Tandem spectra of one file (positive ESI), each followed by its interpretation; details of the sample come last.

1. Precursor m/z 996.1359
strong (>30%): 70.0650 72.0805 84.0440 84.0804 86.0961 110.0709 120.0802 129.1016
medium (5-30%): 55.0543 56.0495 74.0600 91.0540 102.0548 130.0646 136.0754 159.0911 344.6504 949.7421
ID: Low-mass fragments fit 159.0911 C10H11N2+, 130.0646 C9H8N+, 120.0802 C8H10N+, 102.0548 C4H8NO2+, 91.0540 C7H7+, 86.0961 C5H12N+, 84.0804 C5H10N+, 84.0440 C4H6NO+, 74.0600 C3H8NO+, 72.0805 C4H10N+, 70.0650 C4H8N+, 56.0495 C3H6N+, 55.0543 C4H7+. Often a marker: 120.0802 (phenylalanine immonium), 86.0961 (leucine or isoleucine immonium), 84.0804 (lysine or pipecolate immonium); isomers are possible. tR 5.6 min.

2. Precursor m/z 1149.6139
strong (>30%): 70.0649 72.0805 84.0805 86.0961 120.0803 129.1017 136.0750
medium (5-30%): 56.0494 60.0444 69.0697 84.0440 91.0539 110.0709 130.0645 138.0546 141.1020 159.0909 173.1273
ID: Low-mass fragments fit 159.0909 C10H11N2+, 141.1020 C7H13N2O+, 130.0645 C9H8N+, 120.0803 C8H10N+, 91.0539 C7H7+, 86.0961 C5H12N+, 84.0805 C5H10N+, 84.0440 C4H6NO+, 72.0805 C4H10N+, 70.0649 C4H8N+, 69.0697 C5H9+, 60.0444 C2H6NO+, 56.0494 C3H6N+. Often a marker: 120.0803 (phenylalanine immonium), 91.0539 (benzyl or tropylium), 86.0961 (leucine or isoleucine immonium); isomers are possible. tR 5.7 min.

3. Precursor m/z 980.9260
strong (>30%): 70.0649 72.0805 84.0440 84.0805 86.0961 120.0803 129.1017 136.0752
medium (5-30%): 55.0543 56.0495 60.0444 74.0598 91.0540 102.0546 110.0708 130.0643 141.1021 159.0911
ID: Low-mass fragments fit 159.0911 C10H11N2+, 141.1021 C7H13N2O+, 130.0643 C9H8N+, 120.0803 C8H10N+, 102.0546 C4H8NO2+, 91.0540 C7H7+, 86.0961 C5H12N+, 84.0805 C5H10N+, 84.0440 C4H6NO+, 74.0598 C3H8NO+, 72.0805 C4H10N+, 70.0649 C4H8N+, 60.0444 C2H6NO+, 56.0495 C3H6N+, 55.0543 C4H7+. Often a marker: 120.0803 (phenylalanine immonium), 91.0540 (benzyl or tropylium), 86.0961 (leucine or isoleucine immonium); isomers are possible. tR 5.6 min.

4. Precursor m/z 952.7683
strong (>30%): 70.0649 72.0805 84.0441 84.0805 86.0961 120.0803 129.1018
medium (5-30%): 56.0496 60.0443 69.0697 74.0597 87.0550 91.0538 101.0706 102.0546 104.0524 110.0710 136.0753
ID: Low-mass fragments fit 120.0803 C8H10N+, 102.0546 C4H8NO2+, 101.0706 C4H9N2O+, 91.0538 C7H7+, 87.0550 C3H7N2O+, 86.0961 C5H12N+, 84.0805 C5H10N+, 84.0441 C4H6NO+, 74.0597 C3H8NO+, 72.0805 C4H10N+, 70.0649 C4H8N+, 69.0697 C5H9+, 60.0443 C2H6NO+, 56.0496 C3H6N+. Often a marker: 120.0803 (phenylalanine immonium), 86.0961 (leucine or isoleucine immonium), 84.0805 (lysine or pipecolate immonium); isomers are possible. tR 5.5 min.

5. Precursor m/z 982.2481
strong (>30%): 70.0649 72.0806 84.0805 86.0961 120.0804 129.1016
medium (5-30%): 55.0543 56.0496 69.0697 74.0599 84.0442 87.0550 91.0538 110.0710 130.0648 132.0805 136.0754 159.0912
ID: Low-mass fragments fit 159.0912 C10H11N2+, 132.0805 C9H10N+, 130.0648 C9H8N+, 120.0804 C8H10N+, 91.0538 C7H7+, 87.0550 C3H7N2O+, 86.0961 C5H12N+, 84.0805 C5H10N+, 84.0442 C4H6NO+, 74.0599 C3H8NO+, 72.0806 C4H10N+, 70.0649 C4H8N+, 69.0697 C5H9+, 56.0496 C3H6N+, 55.0543 C4H7+. Often a marker: 120.0804 (phenylalanine immonium), 91.0538 (benzyl or tropylium), 86.0961 (leucine or isoleucine immonium); isomers are possible. tR 5.5 min.

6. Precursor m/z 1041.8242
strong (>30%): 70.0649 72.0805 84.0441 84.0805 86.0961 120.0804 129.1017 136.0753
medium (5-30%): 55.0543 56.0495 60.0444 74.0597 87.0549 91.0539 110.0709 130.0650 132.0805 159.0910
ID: Low-mass fragments fit 159.0910 C10H11N2+, 132.0805 C9H10N+, 130.0650 C9H8N+, 120.0804 C8H10N+, 91.0539 C7H7+, 87.0549 C3H7N2O+, 86.0961 C5H12N+, 84.0805 C5H10N+, 84.0441 C4H6NO+, 74.0597 C3H8NO+, 72.0805 C4H10N+, 70.0649 C4H8N+, 60.0444 C2H6NO+, 56.0495 C3H6N+, 55.0543 C4H7+. Often a marker: 159.0910 (tryptophan immonium), 130.0650 (indole methylene), 120.0804 (phenylalanine immonium); isomers are possible. tR 5.4 min.

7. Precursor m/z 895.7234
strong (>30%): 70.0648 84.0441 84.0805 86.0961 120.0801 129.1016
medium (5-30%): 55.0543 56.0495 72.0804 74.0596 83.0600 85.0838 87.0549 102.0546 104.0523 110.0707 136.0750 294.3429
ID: Low-mass fragments fit 120.0801 C8H10N+, 102.0546 C4H8NO2+, 87.0549 C3H7N2O+, 86.0961 C5H12N+, 84.0805 C5H10N+, 84.0441 C4H6NO+, 83.0600 C4H7N2+, 74.0596 C3H8NO+, 72.0804 C4H10N+, 70.0648 C4H8N+, 56.0495 C3H6N+, 55.0543 C4H7+. Often a marker: 120.0801 (phenylalanine immonium), 86.0961 (leucine or isoleucine immonium), 84.0805 (lysine or pipecolate immonium); isomers are possible. tR 5.5 min.

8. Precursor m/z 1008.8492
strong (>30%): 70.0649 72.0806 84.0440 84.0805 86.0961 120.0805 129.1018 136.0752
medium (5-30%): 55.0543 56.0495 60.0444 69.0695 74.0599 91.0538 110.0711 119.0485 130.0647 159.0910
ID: Low-mass fragments fit 159.0910 C10H11N2+, 130.0647 C9H8N+, 120.0805 C8H10N+, 91.0538 C7H7+, 86.0961 C5H12N+, 84.0805 C5H10N+, 84.0440 C4H6NO+, 74.0599 C3H8NO+, 72.0806 C4H10N+, 70.0649 C4H8N+, 69.0695 C5H9+, 60.0444 C2H6NO+, 56.0495 C3H6N+, 55.0543 C4H7+. Often a marker: 120.0805 (phenylalanine immonium), 86.0961 (leucine or isoleucine immonium), 84.0805 (lysine or pipecolate immonium); isomers are possible. tR 5.4 min.

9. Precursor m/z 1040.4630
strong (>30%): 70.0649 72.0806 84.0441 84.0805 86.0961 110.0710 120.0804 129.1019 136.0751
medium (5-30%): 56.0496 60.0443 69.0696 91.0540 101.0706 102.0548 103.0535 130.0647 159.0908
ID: Low-mass fragments fit 159.0908 C10H11N2+, 130.0647 C9H8N+, 120.0804 C8H10N+, 103.0535 C8H7+, 102.0548 C4H8NO2+, 101.0706 C4H9N2O+, 91.0540 C7H7+, 86.0961 C5H12N+, 84.0805 C5H10N+, 84.0441 C4H6NO+, 72.0806 C4H10N+, 70.0649 C4H8N+, 69.0696 C5H9+, 60.0443 C2H6NO+, 56.0496 C3H6N+. Often a marker: 120.0804 (phenylalanine immonium), 86.0961 (leucine or isoleucine immonium), 84.0805 (lysine or pipecolate immonium); isomers are possible. tR 5.4 min.

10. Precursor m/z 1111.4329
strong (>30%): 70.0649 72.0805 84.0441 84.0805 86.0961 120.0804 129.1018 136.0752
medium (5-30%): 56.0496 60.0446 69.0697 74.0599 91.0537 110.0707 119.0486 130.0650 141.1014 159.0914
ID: Low-mass fragments fit 159.0914 C10H11N2+, 130.0650 C9H8N+, 120.0804 C8H10N+, 91.0537 C7H7+, 86.0961 C5H12N+, 84.0805 C5H10N+, 84.0441 C4H6NO+, 74.0599 C3H8NO+, 72.0805 C4H10N+, 70.0649 C4H8N+, 69.0697 C5H9+, 60.0446 C2H6NO+, 56.0496 C3H6N+. Often a marker: 159.0914 (tryptophan immonium), 120.0804 (phenylalanine immonium), 91.0537 (benzyl or tropylium); isomers are possible. tR 5.7 min.

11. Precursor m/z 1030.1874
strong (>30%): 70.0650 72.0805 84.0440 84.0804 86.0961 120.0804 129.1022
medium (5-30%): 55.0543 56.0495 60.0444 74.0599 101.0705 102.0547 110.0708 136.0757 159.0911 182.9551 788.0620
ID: Low-mass fragments fit 159.0911 C10H11N2+, 136.0757 C8H10NO+, 129.1022 C6H13N2O+, 120.0804 C8H10N+, 102.0547 C4H8NO2+, 101.0705 C4H9N2O+, 86.0961 C5H12N+, 84.0804 C5H10N+, 84.0440 C4H6NO+, 74.0599 C3H8NO+, 72.0805 C4H10N+, 70.0650 C4H8N+, 60.0444 C2H6NO+, 56.0495 C3H6N+, 55.0543 C4H7+. Often a marker: 136.0757 (tyrosine immonium), 120.0804 (phenylalanine immonium), 86.0961 (leucine or isoleucine immonium); isomers are possible. tR 5.6 min.

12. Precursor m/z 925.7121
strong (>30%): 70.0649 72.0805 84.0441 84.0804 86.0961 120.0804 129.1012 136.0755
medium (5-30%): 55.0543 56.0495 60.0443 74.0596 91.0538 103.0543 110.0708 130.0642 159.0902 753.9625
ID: Low-mass fragments fit 136.0755 C8H10NO+, 130.0642 C9H8N+, 120.0804 C8H10N+, 103.0543 C8H7+, 91.0538 C7H7+, 86.0961 C5H12N+, 84.0804 C5H10N+, 84.0441 C4H6NO+, 74.0596 C3H8NO+, 72.0805 C4H10N+, 70.0649 C4H8N+, 60.0443 C2H6NO+, 56.0495 C3H6N+, 55.0543 C4H7+. Often a marker: 136.0755 (tyrosine immonium), 120.0804 (phenylalanine immonium), 91.0538 (benzyl or tropylium); isomers are possible. tR 5.7 min.

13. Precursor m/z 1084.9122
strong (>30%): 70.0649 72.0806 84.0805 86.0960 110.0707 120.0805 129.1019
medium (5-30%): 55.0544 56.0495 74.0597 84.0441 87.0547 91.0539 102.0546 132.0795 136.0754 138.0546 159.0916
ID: Low-mass fragments fit 132.0795 C9H10N+, 120.0805 C8H10N+, 102.0546 C4H8NO2+, 91.0539 C7H7+, 87.0547 C3H7N2O+, 86.0960 C5H12N+, 84.0805 C5H10N+, 84.0441 C4H6NO+, 74.0597 C3H8NO+, 72.0806 C4H10N+, 70.0649 C4H8N+, 56.0495 C3H6N+, 55.0544 C4H7+. Often a marker: 120.0805 (phenylalanine immonium), 86.0960 (leucine or isoleucine immonium), 84.0805 (lysine or pipecolate immonium); isomers are possible. tR 5.5 min.

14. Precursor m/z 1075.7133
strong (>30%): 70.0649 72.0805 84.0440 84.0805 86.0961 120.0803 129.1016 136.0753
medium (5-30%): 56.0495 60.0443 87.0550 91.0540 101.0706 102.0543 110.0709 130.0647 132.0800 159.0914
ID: Low-mass fragments fit 159.0914 C10H11N2+, 132.0800 C9H10N+, 130.0647 C9H8N+, 120.0803 C8H10N+, 102.0543 C4H8NO2+, 101.0706 C4H9N2O+, 91.0540 C7H7+, 87.0550 C3H7N2O+, 86.0961 C5H12N+, 84.0805 C5H10N+, 84.0440 C4H6NO+, 72.0805 C4H10N+, 70.0649 C4H8N+, 60.0443 C2H6NO+, 56.0495 C3H6N+. Often a marker: 159.0914 (tryptophan immonium), 120.0803 (phenylalanine immonium), 91.0540 (benzyl or tropylium); isomers are possible. tR 5.6 min.

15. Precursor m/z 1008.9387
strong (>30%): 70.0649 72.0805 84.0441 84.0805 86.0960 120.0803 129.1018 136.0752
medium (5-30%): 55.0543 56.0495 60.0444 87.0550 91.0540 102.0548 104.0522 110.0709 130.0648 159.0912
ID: Low-mass fragments fit 159.0912 C10H11N2+, 130.0648 C9H8N+, 120.0803 C8H10N+, 102.0548 C4H8NO2+, 91.0540 C7H7+, 87.0550 C3H7N2O+, 86.0960 C5H12N+, 84.0805 C5H10N+, 84.0441 C4H6NO+, 72.0805 C4H10N+, 70.0649 C4H8N+, 60.0444 C2H6NO+, 56.0495 C3H6N+, 55.0543 C4H7+. Often a marker: 159.0912 (tryptophan immonium), 120.0803 (phenylalanine immonium), 91.0540 (benzyl or tropylium); isomers are possible. tR 5.5 min.

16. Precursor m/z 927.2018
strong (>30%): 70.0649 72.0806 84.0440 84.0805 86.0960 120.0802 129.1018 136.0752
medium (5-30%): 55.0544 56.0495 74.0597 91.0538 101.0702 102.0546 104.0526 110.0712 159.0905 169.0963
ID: Low-mass fragments fit 159.0905 C10H11N2+, 120.0802 C8H10N+, 102.0546 C4H8NO2+, 101.0702 C4H9N2O+, 91.0538 C7H7+, 86.0960 C5H12N+, 84.0805 C5H10N+, 84.0440 C4H6NO+, 74.0597 C3H8NO+, 72.0806 C4H10N+, 70.0649 C4H8N+, 56.0495 C3H6N+, 55.0544 C4H7+. Often a marker: 120.0802 (phenylalanine immonium), 91.0538 (benzyl or tropylium), 86.0960 (leucine or isoleucine immonium); isomers are possible. tR 5.6 min.

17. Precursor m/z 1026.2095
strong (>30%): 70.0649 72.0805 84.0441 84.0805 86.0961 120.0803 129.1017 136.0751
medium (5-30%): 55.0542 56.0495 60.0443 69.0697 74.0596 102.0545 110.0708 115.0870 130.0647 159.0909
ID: Low-mass fragments fit 159.0909 C10H11N2+, 130.0647 C9H8N+, 120.0803 C8H10N+, 115.0870 C5H11N2O+, 102.0545 C4H8NO2+, 86.0961 C5H12N+, 84.0805 C5H10N+, 84.0441 C4H6NO+, 74.0596 C3H8NO+, 72.0805 C4H10N+, 70.0649 C4H8N+, 69.0697 C5H9+, 60.0443 C2H6NO+, 56.0495 C3H6N+, 55.0542 C4H7+. Often a marker: 120.0803 (phenylalanine immonium), 86.0961 (leucine or isoleucine immonium), 84.0805 (lysine or pipecolate immonium); isomers are possible. tR 5.4 min.

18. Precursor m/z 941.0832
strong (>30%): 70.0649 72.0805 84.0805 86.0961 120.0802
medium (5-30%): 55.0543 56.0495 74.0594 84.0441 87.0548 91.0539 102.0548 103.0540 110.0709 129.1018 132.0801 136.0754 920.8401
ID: Low-mass fragments fit 132.0801 C9H10N+, 120.0802 C8H10N+, 103.0540 C8H7+, 102.0548 C4H8NO2+, 91.0539 C7H7+, 87.0548 C3H7N2O+, 86.0961 C5H12N+, 84.0805 C5H10N+, 84.0441 C4H6NO+, 74.0594 C3H8NO+, 72.0805 C4H10N+, 70.0649 C4H8N+, 56.0495 C3H6N+, 55.0543 C4H7+. Often a marker: 120.0802 (phenylalanine immonium), 86.0961 (leucine or isoleucine immonium), 84.0805 (lysine or pipecolate immonium); isomers are possible. tR 5.6 min.

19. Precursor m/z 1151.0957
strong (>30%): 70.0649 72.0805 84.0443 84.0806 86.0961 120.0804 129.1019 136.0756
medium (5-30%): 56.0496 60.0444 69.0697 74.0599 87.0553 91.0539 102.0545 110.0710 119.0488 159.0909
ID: Low-mass fragments fit 159.0909 C10H11N2+, 136.0756 C8H10NO+, 120.0804 C8H10N+, 102.0545 C4H8NO2+, 91.0539 C7H7+, 87.0553 C3H7N2O+, 86.0961 C5H12N+, 84.0806 C5H10N+, 84.0443 C4H6NO+, 74.0599 C3H8NO+, 72.0805 C4H10N+, 70.0649 C4H8N+, 69.0697 C5H9+, 60.0444 C2H6NO+, 56.0496 C3H6N+. Often a marker: 136.0756 (tyrosine immonium), 120.0804 (phenylalanine immonium), 86.0961 (leucine or isoleucine immonium); isomers are possible. tR 5.7 min.

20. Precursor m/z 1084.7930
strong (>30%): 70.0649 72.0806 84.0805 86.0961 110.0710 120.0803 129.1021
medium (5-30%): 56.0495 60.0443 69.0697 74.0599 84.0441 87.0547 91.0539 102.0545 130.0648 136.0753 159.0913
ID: Low-mass fragments fit 159.0913 C10H11N2+, 130.0648 C9H8N+, 129.1021 C6H13N2O+, 120.0803 C8H10N+, 102.0545 C4H8NO2+, 91.0539 C7H7+, 87.0547 C3H7N2O+, 86.0961 C5H12N+, 84.0805 C5H10N+, 84.0441 C4H6NO+, 74.0599 C3H8NO+, 72.0806 C4H10N+, 70.0649 C4H8N+, 69.0697 C5H9+, 60.0443 C2H6NO+, 56.0495 C3H6N+. Often a marker: 159.0913 (tryptophan immonium), 120.0803 (phenylalanine immonium), 86.0961 (leucine or isoleucine immonium); isomers are possible. tR 5.5 min.

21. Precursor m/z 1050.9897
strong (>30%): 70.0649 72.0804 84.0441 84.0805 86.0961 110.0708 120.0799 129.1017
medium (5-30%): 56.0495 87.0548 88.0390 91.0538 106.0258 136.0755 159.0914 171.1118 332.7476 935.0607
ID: Low-mass fragments fit 136.0755 C8H10NO+, 120.0799 C8H10N+, 91.0538 C7H7+, 88.0390 C3H6NO2+, 87.0548 C3H7N2O+, 86.0961 C5H12N+, 84.0805 C5H10N+, 84.0441 C4H6NO+, 72.0804 C4H10N+, 70.0649 C4H8N+, 56.0495 C3H6N+. Often a marker: 136.0755 (tyrosine immonium), 120.0799 (phenylalanine immonium), 86.0961 (leucine or isoleucine immonium); isomers are possible. tR 5.5 min.

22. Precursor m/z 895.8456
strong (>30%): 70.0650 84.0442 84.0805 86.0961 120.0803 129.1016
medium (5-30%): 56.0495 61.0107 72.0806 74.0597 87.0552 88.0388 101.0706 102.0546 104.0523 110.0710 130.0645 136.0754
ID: Low-mass fragments fit 130.0645 C9H8N+, 120.0803 C8H10N+, 102.0546 C4H8NO2+, 101.0706 C4H9N2O+, 88.0388 C3H6NO2+, 87.0552 C3H7N2O+, 86.0961 C5H12N+, 84.0805 C5H10N+, 84.0442 C4H6NO+, 74.0597 C3H8NO+, 72.0806 C4H10N+, 70.0650 C4H8N+, 56.0495 C3H6N+. Often a marker: 120.0803 (phenylalanine immonium), 86.0961 (leucine or isoleucine immonium), 84.0805 (lysine or pipecolate immonium); isomers are possible. tR 5.4 min.

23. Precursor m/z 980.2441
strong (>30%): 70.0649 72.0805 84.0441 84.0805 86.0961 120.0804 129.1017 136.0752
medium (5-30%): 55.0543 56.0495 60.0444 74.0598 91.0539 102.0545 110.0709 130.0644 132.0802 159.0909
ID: Low-mass fragments fit 159.0909 C10H11N2+, 132.0802 C9H10N+, 130.0644 C9H8N+, 120.0804 C8H10N+, 102.0545 C4H8NO2+, 91.0539 C7H7+, 86.0961 C5H12N+, 84.0805 C5H10N+, 84.0441 C4H6NO+, 74.0598 C3H8NO+, 72.0805 C4H10N+, 70.0649 C4H8N+, 60.0444 C2H6NO+, 56.0495 C3H6N+, 55.0543 C4H7+. Often a marker: 159.0909 (tryptophan immonium), 120.0804 (phenylalanine immonium), 91.0539 (benzyl or tropylium); isomers are possible. tR 5.5 min.

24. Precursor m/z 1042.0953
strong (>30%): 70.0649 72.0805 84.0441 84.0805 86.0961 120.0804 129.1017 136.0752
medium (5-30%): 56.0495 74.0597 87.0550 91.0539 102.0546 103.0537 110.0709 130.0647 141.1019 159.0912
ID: Low-mass fragments fit 159.0912 C10H11N2+, 130.0647 C9H8N+, 120.0804 C8H10N+, 103.0537 C8H7+, 102.0546 C4H8NO2+, 91.0539 C7H7+, 87.0550 C3H7N2O+, 86.0961 C5H12N+, 84.0805 C5H10N+, 84.0441 C4H6NO+, 74.0597 C3H8NO+, 72.0805 C4H10N+, 70.0649 C4H8N+, 56.0495 C3H6N+. Often a marker: 120.0804 (phenylalanine immonium), 86.0961 (leucine or isoleucine immonium), 84.0805 (lysine or pipecolate immonium); isomers are possible. tR 5.4 min.

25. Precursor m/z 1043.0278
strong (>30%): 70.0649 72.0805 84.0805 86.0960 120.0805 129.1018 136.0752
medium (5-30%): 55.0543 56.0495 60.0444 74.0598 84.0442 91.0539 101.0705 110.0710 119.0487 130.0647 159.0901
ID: Low-mass fragments fit 130.0647 C9H8N+, 120.0805 C8H10N+, 101.0705 C4H9N2O+, 91.0539 C7H7+, 86.0960 C5H12N+, 84.0805 C5H10N+, 84.0442 C4H6NO+, 74.0598 C3H8NO+, 72.0805 C4H10N+, 70.0649 C4H8N+, 60.0444 C2H6NO+, 56.0495 C3H6N+, 55.0543 C4H7+. Often a marker: 120.0805 (phenylalanine immonium), 91.0539 (benzyl or tropylium), 86.0960 (leucine or isoleucine immonium); isomers are possible. tR 5.4 min.

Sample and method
Sample origin: Mus musculus
Mass spectrometer: Q Exactive
Study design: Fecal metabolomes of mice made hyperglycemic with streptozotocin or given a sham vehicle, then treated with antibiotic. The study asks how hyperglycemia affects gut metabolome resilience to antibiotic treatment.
Sample: strain: C57BL/6J; method: Q Exactive; material: feces
Dataset: Hyperglycemic Gut Antibiotic Resilience
MassIVE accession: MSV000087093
